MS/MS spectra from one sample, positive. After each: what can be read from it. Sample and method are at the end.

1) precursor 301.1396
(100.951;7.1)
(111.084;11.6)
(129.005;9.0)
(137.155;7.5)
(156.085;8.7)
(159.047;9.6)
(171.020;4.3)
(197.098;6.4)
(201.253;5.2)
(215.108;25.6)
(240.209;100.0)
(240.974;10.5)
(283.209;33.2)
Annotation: The ion is C16H22NaO4+. This ion alone may not settle the call. RT 6.6 min.

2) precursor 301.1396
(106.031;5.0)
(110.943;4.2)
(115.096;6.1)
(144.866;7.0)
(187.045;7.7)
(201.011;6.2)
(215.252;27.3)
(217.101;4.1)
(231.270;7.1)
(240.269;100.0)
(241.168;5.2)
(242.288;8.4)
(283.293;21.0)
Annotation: Tentative composition C16H22NaO4+. A better scan would help confirm this. RT 7.0 min.

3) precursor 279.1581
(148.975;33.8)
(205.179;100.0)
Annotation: The ion is C16H23O4+. A better scan would help confirm this. Some main peaks are unassigned, so the spectrum may be mixed. RT 5.8 min.

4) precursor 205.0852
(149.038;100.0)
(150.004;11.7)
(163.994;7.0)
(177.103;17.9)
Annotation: Tentative composition C12H13O3+. RT 4.9 min.

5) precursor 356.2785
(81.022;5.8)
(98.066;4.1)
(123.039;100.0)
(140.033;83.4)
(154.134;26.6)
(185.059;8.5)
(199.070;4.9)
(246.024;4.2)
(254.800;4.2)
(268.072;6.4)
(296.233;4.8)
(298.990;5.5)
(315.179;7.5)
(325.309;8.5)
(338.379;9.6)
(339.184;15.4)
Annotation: Tentative composition C20H38NO4+. RT 6.4 min.

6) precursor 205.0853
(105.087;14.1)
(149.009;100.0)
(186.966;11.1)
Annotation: Tentative composition C12H13O3+. A better scan would help confirm this. Some main peaks are unassigned, so the spectrum may be mixed. RT 6.7 min.

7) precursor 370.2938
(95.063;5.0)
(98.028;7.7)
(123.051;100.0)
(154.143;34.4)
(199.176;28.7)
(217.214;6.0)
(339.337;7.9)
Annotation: Tentative composition C21H40NO4+. A better scan would help confirm this. RT 5.8 min.

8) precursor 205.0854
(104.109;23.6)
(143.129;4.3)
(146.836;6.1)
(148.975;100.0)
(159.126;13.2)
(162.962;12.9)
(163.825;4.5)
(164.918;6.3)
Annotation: Tentative composition C12H13O3+. A better scan would help confirm this. Some main peaks are unassigned, so the spectrum may be mixed. RT 5.6 min.

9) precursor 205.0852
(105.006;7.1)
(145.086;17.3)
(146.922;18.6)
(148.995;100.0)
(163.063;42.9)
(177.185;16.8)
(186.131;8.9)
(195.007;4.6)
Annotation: Tentative composition C12H13O3+. A better scan would help confirm this. Some main peaks are unassigned, so the spectrum may be mixed. RT 6.0 min.

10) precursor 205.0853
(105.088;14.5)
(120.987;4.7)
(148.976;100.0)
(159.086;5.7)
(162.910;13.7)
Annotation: Tentative composition C12H13O3+. A better scan would help confirm this. Some main peaks are unassigned, so the spectrum may be mixed. RT 5.2 min.

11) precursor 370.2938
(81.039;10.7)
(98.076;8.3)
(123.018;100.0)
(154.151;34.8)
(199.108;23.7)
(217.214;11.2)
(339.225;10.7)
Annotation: Tentative composition C21H40NO4+. A better scan would help confirm this. Some main peaks are unassigned, so the spectrum may be mixed. RT 4.7 min.

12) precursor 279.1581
(149.023;100.0) "C8H5O3+"
(220.970;10.2)
Annotation: C16H23O4+; most likely C16H22O4 as [M+H]+. No structure assigned. Likely class: Benzene and substituted derivatives. RT 5.2 min.
Chance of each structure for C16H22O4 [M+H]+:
  Dibutyl phthalate, CCCCOC(=O)c1ccccc1C(=O)OCCCC (30%)
  Diisobutyl phthalate, CC(C)COC(=O)c1ccccc1C(=O)OCC(C)C (11%)
  MEHP, CCCCC(CC)COC(=O)c1ccccc1C(=O)O (8%)
  Octyl hydrogen phthalate, CCCCCCCCOC(=O)c1ccccc1C(=O)O (5%)
  none of these (46%)

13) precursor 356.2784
(123.007;100.0)
(140.096;59.9)
(153.913;11.2)
(185.239;6.4)
(199.146;8.3)
(229.195;4.6) "C17H25+"
(267.164;4.8)
(297.038;7.9)
(298.940;7.0)
(325.216;4.7)
(339.337;11.0)
(356.281;60.1) "C20H38NO4+ (precursor)"
Annotation: Tentative composition C20H38NO4+. A better scan would help confirm this. RT 5.7 min.

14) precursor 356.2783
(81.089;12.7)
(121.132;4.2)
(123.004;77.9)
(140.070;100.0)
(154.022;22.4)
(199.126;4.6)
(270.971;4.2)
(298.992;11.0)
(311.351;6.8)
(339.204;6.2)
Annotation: Tentative composition C20H38NO4+. RT 6.0 min.

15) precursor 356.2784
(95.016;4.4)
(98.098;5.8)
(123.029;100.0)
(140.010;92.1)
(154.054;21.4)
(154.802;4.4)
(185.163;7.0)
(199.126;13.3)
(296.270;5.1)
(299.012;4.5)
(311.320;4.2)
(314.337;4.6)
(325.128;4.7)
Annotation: Tentative composition C20H38NO4+. A better scan would help confirm this. RT 4.9 min.

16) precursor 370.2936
(81.022;9.6)
(95.050;5.0)
(98.019;10.8)
(123.030;100.0) "C6H5NO2+•"
(154.094;44.6)
(199.095;35.4) "C10H15O4+"
(217.228;11.8)
(339.336;9.9)
Annotation: Tentative composition C21H40NO4+. A better scan would help confirm this. RT 6.7 min.

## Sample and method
Mass spectrometer: LTQ Velos ETD
Study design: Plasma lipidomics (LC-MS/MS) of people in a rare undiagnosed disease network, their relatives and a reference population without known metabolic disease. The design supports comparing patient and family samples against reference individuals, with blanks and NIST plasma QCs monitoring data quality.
Run type: blank
Method: LC-MS/MS lipidomics positive mode
Project: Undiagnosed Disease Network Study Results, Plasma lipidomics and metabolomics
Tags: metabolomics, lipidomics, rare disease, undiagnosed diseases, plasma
